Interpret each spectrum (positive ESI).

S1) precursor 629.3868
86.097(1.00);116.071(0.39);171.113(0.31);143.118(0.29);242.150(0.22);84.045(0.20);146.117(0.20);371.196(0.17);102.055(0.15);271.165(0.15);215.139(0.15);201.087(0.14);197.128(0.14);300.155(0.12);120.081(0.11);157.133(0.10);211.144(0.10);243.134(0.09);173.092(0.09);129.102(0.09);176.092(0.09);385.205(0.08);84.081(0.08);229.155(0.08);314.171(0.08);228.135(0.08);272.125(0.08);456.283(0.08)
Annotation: Low-mass fragments fit 173.092 C7H13N2O3+, 171.113 C8H15N2O2+, 157.133 C8H17N2O+, 146.117 C7H16NO2+, 143.118 C7H15N2O+, 129.102 C6H13N2O+, 120.081 C8H10N+, 116.071 C5H10NO2+, 102.055 C4H8NO2+, 86.097 C5H12N+, 84.081 C5H10N+, 84.045 C4H6NO+. Commonly read as 86.097 (leucine or isoleucine immonium), 84.045 (glutamate or glutamine fragment), though other structures fit. Candidate ion formulas, none certain: C29H53N6O9+ 0.17. Retention 374 s.

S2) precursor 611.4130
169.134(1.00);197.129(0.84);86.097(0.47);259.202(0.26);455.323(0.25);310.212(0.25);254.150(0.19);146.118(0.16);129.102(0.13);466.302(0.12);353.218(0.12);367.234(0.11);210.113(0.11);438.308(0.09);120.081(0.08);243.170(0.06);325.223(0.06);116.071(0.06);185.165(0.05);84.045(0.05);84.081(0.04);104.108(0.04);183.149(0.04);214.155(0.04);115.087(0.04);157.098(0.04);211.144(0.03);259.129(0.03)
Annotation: Low-mass fragments fit 169.134 C9H17N2O+, 146.118 C7H16NO2+, 129.102 C6H13N2O+, 120.081 C8H10N+, 116.071 C5H10NO2+, 86.097 C5H12N+. Commonly read as 86.097 (leucine or isoleucine immonium), though other structures fit. Candidate ion formulas, none certain: C30H55N6O7+ 0.19. Retention 388 s.

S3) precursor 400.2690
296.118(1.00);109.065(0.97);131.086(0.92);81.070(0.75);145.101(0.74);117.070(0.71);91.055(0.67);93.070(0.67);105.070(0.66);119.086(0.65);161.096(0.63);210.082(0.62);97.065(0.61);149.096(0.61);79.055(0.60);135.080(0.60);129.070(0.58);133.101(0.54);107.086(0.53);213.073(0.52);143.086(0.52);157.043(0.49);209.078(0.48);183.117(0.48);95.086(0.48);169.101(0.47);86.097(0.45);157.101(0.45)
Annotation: Ion formula probably C21H38NO6+. Retention 444 s.
Annotated peaks: 183.117 = C14H15+ | 169.101 = C13H13+ | 161.096 = C11H13O+ | 157.101 = C12H13+ | 149.096 = C10H13O+ | 145.101 = C11H13+ | 143.086 = C11H11+ | 135.080 = C9H11O+ | 133.101 = C10H13+ | 131.086 = C10H11+ | 129.070 = C10H9+ | 119.086 = C9H11+ | 117.070 = C9H9+ | 109.065 = C7H9O+ | 107.086 = C8H11+ | 105.070 = C8H9+ | 97.065 = C6H9O+ | 95.086 = C7H11+ | 93.070 = C7H9+ | 91.055 = C7H7+ | 81.070 = C6H9+ | 79.055 = C6H7+

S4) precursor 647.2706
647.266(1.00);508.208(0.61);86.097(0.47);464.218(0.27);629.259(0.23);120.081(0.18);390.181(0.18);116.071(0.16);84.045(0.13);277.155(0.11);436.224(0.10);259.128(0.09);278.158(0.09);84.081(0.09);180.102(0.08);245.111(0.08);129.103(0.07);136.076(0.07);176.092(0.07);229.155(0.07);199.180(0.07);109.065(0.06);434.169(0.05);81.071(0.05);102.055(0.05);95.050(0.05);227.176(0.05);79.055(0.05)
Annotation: Low-mass fragments fit 136.076 C8H10NO+, 129.103 C6H13N2O+, 120.081 C8H10N+, 116.071 C5H10NO2+, 109.065 C7H9O+, 102.055 C4H8NO2+, 95.050 C6H7O+, 84.045 C4H6NO+, 79.055 C6H7+. Commonly read as 120.081 (phenylalanine immonium), 84.045 (glutamate or glutamine fragment), though other structures fit. Retention 406 s.

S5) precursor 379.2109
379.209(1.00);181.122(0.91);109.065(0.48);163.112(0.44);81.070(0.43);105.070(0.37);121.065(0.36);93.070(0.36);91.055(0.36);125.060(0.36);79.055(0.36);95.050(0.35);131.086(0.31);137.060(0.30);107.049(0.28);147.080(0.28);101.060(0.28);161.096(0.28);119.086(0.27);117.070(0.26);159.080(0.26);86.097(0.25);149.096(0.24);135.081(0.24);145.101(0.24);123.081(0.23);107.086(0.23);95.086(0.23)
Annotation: Low-mass fragments fit 163.112 C11H15O+, 159.080 C11H11O+, 149.096 C10H13O+, 145.101 C11H13+, 137.060 C8H9O2+, 135.081 C9H11O+, 131.086 C10H11+, 125.060 C7H9O2+, 123.081 C8H11O+, 121.065 C8H9O+, 119.086 C9H11+, 117.070 C9H9+, 109.065 C7H9O+, 107.086 C8H11+, 107.049 C7H7O+, 105.070 C8H9+, 101.060 C5H9O2+, 95.086 C7H11+, 95.050 C6H7O+, 93.070 C7H9+, 91.055 C7H7+, 86.097 C5H12N+. Commonly read as 91.055 (benzyl or tropylium), 86.097 (leucine or isoleucine immonium), though other structures fit. Retention 424 s.

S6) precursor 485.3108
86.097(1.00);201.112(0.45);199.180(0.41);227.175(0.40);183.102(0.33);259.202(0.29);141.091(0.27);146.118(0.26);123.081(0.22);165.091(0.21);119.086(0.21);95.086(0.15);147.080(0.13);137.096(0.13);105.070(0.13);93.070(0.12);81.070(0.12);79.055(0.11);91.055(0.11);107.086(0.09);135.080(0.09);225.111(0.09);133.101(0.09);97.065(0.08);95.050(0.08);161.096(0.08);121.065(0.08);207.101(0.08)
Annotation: Low-mass fragments fit 165.091 C10H13O2+, 146.118 C7H16NO2+, 141.091 C8H13O2+, 137.096 C9H13O+, 135.080 C9H11O+, 133.101 C10H13+, 123.081 C8H11O+, 121.065 C8H9O+, 119.086 C9H11+, 107.086 C8H11+, 105.070 C8H9+, 97.065 C6H9O+, 95.086 C7H11+, 95.050 C6H7O+, 93.070 C7H9+, 91.055 C7H7+, 86.097 C5H12N+. Commonly read as 86.097 (leucine or isoleucine immonium), though other structures fit. Retention 437 s.

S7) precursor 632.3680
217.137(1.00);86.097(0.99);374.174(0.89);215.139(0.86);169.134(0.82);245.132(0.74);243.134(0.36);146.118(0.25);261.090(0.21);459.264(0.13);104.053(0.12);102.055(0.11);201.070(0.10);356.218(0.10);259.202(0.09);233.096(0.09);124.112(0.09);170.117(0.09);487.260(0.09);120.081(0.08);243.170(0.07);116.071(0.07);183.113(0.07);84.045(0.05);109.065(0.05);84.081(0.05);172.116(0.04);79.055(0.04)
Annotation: Ion formula probably C29H54N5O8S+. Retention 430 s.
Annotated peaks: 487.260 = C22H39N4O6S+ | 459.264 = C21H39N4O5S+ | 374.174 = C16H28N3O5S+ | 356.218 = C17H30N3O5+ | 259.202 = C13H27N2O3+ | 243.170 = C12H23N2O3+ | 243.134 = C11H19N2O4+ | 217.137 = C10H21N2OS+ | 215.139 = C10H19N2O3+ | 183.113 = C9H15N2O2+ | 172.116 = C9H18NS+ | 170.117 = C9H16NO2+ | 169.134 = C9H17N2O+ | 146.118 = C7H16NO2+ | 124.112 = C8H14N+ | 120.081 = C8H10N+ | 116.071 = C5H10NO2+ | 109.065 = C7H9O+ | 104.053 = C4H10NS+ | 102.055 = C4H8NO2+ | 86.097 = C5H12N+ | 84.081 = C5H10N+ | 84.045 = C4H6NO+ | 79.055 = C6H7+
Chance of each structure for C29H53N5O8S [M+H]+: CCC(C)C(NC(=O)C(CC(C)C)NC(=O)C(N)CCC(=O)O)C(=O)NC(C(=O)NC(CCSC)C(=O)OC)C(C)CC (in silico): 10% | not listed: 90%

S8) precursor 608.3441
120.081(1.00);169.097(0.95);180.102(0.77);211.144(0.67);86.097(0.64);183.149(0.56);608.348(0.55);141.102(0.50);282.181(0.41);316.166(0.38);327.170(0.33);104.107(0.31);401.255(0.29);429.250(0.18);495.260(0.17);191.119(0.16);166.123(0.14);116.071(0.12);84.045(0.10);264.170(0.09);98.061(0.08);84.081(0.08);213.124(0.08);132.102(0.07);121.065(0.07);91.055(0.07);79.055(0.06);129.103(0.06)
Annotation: Low-mass fragments fit 169.097 C8H13N2O2+, 166.123 C10H16NO+, 141.102 C7H13N2O+, 132.102 C6H14NO2+, 129.103 C6H13N2O+, 121.065 C8H9O+, 120.081 C8H10N+, 116.071 C5H10NO2+, 104.107 C5H14NO+, 98.061 C5H8NO+, 91.055 C7H7+, 86.097 C5H12N+. Commonly read as 120.081 (phenylalanine immonium), 104.107 (choline), 86.097 (leucine or isoleucine immonium), though other structures fit. Candidate ion formulas, none certain: C33H46N5O6+ 0.12. Retention 419 s.

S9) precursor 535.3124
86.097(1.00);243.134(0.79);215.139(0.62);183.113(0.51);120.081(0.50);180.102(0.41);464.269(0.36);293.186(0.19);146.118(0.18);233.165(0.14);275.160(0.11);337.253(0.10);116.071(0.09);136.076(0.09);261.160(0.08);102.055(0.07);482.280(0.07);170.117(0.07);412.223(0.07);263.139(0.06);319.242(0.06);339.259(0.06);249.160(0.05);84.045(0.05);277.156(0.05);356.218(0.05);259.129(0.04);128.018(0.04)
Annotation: C27H43N4O7+; most likely C27H42N4O7 as [M+H]+. No structure assigned. Retention 409 s.
Annotated peaks: 356.218 = C17H30N3O5+ | 337.253 = C24H33O+ | 319.242 = C24H31+ | 293.186 = C16H25N2O3+ | 277.156 = C15H21N2O3+ | 275.160 = C12H23N2O5+ | 263.139 = C14H19N2O3+ | 261.160 = C15H21N2O2+ | 259.129 = C11H19N2O5+ | 249.160 = C14H21N2O2+ | 243.134 = C11H19N2O4+ | 233.165 = C14H21N2O+ | 215.139 = C10H19N2O3+ | 183.113 = C9H15N2O2+ | 180.102 = C10H14NO2+ | 170.117 = C9H16NO2+ | 146.118 = C7H16NO2+ | 136.076 = C8H10NO+ | 120.081 = C8H10N+ | 116.071 = C5H10NO2+ | 102.055 = C4H8NO2+ | 86.097 = C5H12N+ | 84.045 = C4H6NO+

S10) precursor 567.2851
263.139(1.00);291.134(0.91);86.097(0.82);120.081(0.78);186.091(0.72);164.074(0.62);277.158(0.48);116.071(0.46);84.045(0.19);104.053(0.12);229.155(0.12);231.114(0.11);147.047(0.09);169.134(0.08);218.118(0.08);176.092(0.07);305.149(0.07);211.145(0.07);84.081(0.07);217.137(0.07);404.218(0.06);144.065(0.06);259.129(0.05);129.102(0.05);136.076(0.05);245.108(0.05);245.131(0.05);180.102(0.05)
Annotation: Low-mass fragments fit 169.134 C9H17N2O+, 144.065 C6H10NO3+, 136.076 C8H10NO+, 129.102 C6H13N2O+, 120.081 C8H10N+, 116.071 C5H10NO2+, 86.097 C5H12N+, 84.081 C5H10N+, 84.045 C4H6NO+. Commonly read as 120.081 (phenylalanine immonium), 86.097 (leucine or isoleucine immonium), 84.045 (glutamate or glutamine fragment), though other structures fit. Candidate ion formulas, none certain: C27H43N4O7S+ 0.10. Retention 383 s.

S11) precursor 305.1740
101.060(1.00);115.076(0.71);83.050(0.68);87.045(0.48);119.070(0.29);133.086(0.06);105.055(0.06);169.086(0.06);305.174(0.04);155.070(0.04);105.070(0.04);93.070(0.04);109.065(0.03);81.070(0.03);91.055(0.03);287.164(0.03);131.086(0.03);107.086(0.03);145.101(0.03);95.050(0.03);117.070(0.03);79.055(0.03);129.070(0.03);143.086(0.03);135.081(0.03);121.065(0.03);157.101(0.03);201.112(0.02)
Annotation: Composition C18H25O4+; not identified further. This scan alone may not settle the call. Retention 417 s.
Annotated peaks: 305.174 = precursor | 169.086 = C9H13O3+ | 155.070 = C8H11O3+ | 119.070 = C5H11O3+ | 115.076 = C6H11O2+ | 105.055 = C4H9O3+ | 101.060 = C5H9O2+ | 87.045 = C4H7O2+ | 83.050 = C5H7O+

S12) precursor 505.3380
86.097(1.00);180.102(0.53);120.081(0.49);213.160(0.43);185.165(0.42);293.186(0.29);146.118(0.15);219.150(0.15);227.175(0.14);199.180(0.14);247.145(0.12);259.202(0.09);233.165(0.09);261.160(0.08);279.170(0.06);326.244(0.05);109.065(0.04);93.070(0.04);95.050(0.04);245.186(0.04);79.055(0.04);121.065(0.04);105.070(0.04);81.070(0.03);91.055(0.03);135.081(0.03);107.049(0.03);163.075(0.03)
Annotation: C27H45N4O5+; most likely C27H44N4O5 as [M+H]+. No structure assigned. Class: Polypeptides. Retention 423 s.
Annotated peaks: 326.244 = C17H32N3O3+ | 293.186 = C16H25N2O3+ | 279.170 = C15H23N2O3+ | 261.160 = C15H21N2O2+ | 259.202 = C13H27N2O3+ | 247.145 = C14H19N2O2+ | 233.165 = C14H21N2O+ | 227.175 = C12H23N2O2+ | 219.150 = C13H19N2O+ | 213.160 = C11H21N2O2+ | 199.180 = C11H23N2O+ | 185.165 = C10H21N2O+ | 180.102 = C10H14NO2+ | 146.118 = C7H16NO2+ | 120.081 = C8H10N+ | 109.065 = C7H9O+ | 93.070 = C7H9+ | 86.097 = C5H12N+
Chance of each structure for C27H44N4O5 [M+H]+: COC(=O)C(Cc1ccccc1)NC(=O)C(CC(C)C)NC(=O)C(CC(C)C)NC(=O)C(N)C(C)C (in silico): 6% | COC(=O)C(Cc1ccccc1)NC(=O)C(CC(C)C)NC(=O)C(NC(=O)C(N)CC(C)C)C(C)C (in silico): 4% | not listed: 90%

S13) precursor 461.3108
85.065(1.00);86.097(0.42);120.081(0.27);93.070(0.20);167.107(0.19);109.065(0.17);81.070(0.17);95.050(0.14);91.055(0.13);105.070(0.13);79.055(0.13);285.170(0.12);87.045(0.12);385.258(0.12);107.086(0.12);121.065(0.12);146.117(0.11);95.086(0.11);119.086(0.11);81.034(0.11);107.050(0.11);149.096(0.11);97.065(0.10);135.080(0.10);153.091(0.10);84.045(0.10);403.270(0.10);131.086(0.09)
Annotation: Low-mass fragments fit 149.096 C10H13O+, 146.117 C7H16NO2+, 135.080 C9H11O+, 131.086 C10H11+, 121.065 C8H9O+, 120.081 C8H10N+, 119.086 C9H11+, 109.065 C7H9O+, 107.086 C8H11+, 107.050 C7H7O+, 105.070 C8H9+, 97.065 C6H9O+, 95.086 C7H11+, 95.050 C6H7O+, 93.070 C7H9+, 91.055 C7H7+, 87.045 C4H7O2+, 86.097 C5H12N+, 81.070 C6H9+, 81.034 C5H5O+. Commonly read as 120.081 (phenylalanine immonium), 86.097 (leucine or isoleucine immonium), though other structures fit. Retention 389 s.

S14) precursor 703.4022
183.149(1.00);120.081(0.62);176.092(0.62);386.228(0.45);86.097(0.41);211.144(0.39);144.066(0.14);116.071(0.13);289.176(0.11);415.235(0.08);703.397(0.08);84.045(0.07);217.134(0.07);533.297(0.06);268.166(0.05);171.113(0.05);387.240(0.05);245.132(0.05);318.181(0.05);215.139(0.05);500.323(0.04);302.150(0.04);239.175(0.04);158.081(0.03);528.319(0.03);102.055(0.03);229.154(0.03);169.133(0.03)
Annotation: Low-mass fragments fit 144.066 C6H10NO3+, 120.081 C8H10N+, 116.071 C5H10NO2+, 86.097 C5H12N+, 84.045 C4H6NO+. Commonly read as 120.081 (phenylalanine immonium), 86.097 (leucine or isoleucine immonium), though other structures fit. Retention 392 s.

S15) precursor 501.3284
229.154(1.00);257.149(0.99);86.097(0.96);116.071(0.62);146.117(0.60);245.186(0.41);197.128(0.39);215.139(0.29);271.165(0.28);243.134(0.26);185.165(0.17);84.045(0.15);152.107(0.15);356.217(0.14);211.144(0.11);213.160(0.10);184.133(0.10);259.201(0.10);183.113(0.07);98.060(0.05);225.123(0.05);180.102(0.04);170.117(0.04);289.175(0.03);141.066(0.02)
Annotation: C24H45N4O7+; most likely C24H44N4O7 as [M+H]+. No structure assigned. Retention 369 s.
Annotated peaks: 356.217 = C17H30N3O5+ | 271.165 = C13H23N2O4+ | 259.201 = C13H27N2O3+ | 257.149 = C12H21N2O4+ | 245.186 = C12H25N2O3+ | 243.134 = C11H19N2O4+ | 229.154 = C11H21N2O3+ | 225.123 = C11H17N2O3+ | 215.139 = C10H19N2O3+ | 213.160 = C11H21N2O2+ | 211.144 = C11H19N2O2+ | 197.128 = C10H17N2O2+ | 185.165 = C10H21N2O+ | 184.133 = C10H18NO2+ | 183.113 = C9H15N2O2+ | 180.102 = C10H14NO2+ | 152.107 = C9H14NO+ | 146.117 = C7H16NO2+ | 116.071 = C5H10NO2+ | 98.060 = C5H8NO+ | 86.097 = C5H12N+ | 84.045 = C4H6NO+

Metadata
Source given for the study: environmental samples
Mass spectrometer: Q Exactive
Preparation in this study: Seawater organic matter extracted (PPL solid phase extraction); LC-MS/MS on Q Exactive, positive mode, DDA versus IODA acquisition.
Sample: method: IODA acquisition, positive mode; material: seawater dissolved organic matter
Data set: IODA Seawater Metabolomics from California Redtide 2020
Keywords: DOM, Redtide, California, IODA, DDA, LC-MS/MS
